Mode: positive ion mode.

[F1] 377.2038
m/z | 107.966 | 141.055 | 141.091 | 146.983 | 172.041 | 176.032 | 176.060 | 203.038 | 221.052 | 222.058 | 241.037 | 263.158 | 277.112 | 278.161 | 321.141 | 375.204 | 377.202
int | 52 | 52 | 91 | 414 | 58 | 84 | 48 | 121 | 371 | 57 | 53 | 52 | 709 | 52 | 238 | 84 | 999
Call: Neutral losses: C4H8 to 321.141. By mass alone: 141.091 C8H13O2+. Formula: undetermined. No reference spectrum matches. RT 12.0 min.

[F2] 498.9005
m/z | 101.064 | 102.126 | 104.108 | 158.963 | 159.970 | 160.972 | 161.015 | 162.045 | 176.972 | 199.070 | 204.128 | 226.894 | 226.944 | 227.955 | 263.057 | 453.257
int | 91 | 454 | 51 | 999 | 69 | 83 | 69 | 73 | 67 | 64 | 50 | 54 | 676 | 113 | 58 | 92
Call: Reads as inorganic or metal-containing ion. Estimated probability 0.80. RT 11.1 min.

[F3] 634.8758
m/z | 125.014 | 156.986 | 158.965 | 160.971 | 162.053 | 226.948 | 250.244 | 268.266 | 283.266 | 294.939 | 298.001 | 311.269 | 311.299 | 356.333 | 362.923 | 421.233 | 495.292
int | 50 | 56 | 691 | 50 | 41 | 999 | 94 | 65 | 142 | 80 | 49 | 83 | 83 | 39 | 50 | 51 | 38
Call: Reads as inorganic or metal-containing ion. Estimated probability 0.80. RT 11.1 min.

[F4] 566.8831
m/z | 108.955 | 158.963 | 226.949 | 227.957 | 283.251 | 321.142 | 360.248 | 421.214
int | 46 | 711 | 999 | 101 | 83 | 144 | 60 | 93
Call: Reads as inorganic or metal-containing ion. Estimated probability 0.80. RT 12.0 min.

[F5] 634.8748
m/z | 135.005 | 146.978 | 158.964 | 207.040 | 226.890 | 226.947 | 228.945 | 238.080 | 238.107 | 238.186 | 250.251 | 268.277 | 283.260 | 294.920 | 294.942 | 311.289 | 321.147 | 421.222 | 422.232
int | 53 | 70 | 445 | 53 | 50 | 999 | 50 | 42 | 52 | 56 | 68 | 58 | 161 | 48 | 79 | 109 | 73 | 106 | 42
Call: Reads as inorganic or metal-containing ion. Estimated probability 0.80. RT 11.1 min.

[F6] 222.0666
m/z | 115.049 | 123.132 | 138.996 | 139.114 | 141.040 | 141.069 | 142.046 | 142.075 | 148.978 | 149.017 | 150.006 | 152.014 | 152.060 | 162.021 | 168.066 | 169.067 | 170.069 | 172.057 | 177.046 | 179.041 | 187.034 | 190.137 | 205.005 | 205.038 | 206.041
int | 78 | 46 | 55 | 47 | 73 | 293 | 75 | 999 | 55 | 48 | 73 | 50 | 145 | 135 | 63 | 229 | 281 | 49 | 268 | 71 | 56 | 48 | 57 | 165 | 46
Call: Ion formula C12H13ClNO+; adduct and structure open. This scan alone may not settle the call. Much of the strong signal is not assigned to this ion. RT 13.6 min.

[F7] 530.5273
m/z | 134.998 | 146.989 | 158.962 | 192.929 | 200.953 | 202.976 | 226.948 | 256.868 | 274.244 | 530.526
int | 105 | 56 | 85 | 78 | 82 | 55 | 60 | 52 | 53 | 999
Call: Reads as inorganic or metal-containing ion. Estimated probability 0.65. RT 12.1 min.

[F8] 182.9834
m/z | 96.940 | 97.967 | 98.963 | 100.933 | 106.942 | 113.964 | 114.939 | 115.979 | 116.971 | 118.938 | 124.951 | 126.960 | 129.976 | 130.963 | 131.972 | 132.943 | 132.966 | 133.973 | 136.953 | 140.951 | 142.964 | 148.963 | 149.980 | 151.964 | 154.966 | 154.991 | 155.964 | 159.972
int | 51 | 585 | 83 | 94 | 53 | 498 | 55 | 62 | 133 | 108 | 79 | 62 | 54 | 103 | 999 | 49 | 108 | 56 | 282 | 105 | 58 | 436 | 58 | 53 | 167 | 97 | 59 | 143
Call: Reads as inorganic or metal-containing ion. Estimated probability 0.80. RT 12.6 min.

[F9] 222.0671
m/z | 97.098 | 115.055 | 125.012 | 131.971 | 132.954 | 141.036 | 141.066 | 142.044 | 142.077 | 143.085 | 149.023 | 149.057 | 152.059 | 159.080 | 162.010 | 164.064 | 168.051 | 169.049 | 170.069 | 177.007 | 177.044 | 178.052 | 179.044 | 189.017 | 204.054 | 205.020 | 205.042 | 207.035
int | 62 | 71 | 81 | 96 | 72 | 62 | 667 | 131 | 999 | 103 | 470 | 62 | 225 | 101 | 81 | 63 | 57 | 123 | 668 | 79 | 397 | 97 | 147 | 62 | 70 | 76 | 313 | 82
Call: Ion formula C12H13ClNO+; adduct and structure open. This scan alone may not settle the call. Much of the strong signal is not assigned to this ion. RT 13.1 min.

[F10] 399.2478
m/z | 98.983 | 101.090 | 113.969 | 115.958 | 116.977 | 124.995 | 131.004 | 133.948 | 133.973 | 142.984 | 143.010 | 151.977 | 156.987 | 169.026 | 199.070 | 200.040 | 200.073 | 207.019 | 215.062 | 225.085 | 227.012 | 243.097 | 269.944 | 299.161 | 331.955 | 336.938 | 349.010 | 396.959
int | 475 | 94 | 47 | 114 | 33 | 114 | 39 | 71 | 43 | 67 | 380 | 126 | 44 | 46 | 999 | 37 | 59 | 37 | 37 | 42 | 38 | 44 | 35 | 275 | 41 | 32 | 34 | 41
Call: Ion formula probably C18H40O7P+. Much of the strong signal is not assigned to this ion. RT 13.3 min.

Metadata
Source given for the study: animalia
Mass spectrometer: maXis
Preparation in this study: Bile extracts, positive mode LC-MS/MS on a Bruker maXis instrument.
Material: bile
Method: positive mode LC-MS/MS, maXis
Project: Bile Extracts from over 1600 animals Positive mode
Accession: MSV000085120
